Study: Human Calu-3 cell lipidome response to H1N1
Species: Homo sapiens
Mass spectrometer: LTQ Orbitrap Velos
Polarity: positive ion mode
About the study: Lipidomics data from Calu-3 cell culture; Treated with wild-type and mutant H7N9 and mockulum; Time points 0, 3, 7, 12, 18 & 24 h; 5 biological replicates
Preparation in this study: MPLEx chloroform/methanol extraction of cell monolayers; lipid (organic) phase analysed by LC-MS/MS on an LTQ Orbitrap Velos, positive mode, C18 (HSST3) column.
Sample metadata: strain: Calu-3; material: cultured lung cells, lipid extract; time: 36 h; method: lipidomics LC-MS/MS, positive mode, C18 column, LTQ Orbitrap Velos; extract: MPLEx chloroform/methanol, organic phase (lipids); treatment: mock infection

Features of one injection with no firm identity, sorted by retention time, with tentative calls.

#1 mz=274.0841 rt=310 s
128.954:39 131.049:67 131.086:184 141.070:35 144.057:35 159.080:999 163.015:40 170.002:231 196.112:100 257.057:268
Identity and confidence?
Best ion formula, uncertain: C11H17NO5P+. Estimated probability 0.60.
Assigned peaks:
- 131.049: C9H7O+
- 131.086: C10H11+
- 163.015: C5H8O4P+
- 257.057: C11H14O5P+ (loss of NH3)

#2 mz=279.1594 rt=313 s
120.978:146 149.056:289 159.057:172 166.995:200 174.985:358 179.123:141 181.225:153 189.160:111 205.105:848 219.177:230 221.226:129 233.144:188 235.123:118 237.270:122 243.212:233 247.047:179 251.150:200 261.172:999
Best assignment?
Best ion formula, uncertain: C16H23O4+. This scan alone may not settle the call. Some main peaks are unassigned, so the spectrum may be mixed.

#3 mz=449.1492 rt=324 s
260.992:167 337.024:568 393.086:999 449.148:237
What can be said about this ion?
Best ion formula, uncertain: C19H31O8P2+. This scan alone may not settle the call. Estimated probability 0.71.
Assigned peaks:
- 260.992: C5H11O8P2+
- 337.024: C11H15O8P2+
- 393.086: C15H23O8P2+ (loss of C4H8)
- 449.148: C19H31O8P2+ precursor
Ranked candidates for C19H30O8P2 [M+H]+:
- CC(C)(C)c1ccc(OP2(=O)OCC3(COP(=O)(O)OC3)CO2)c(C(C)(C)C)c1: 0.32
- something else: 0.68
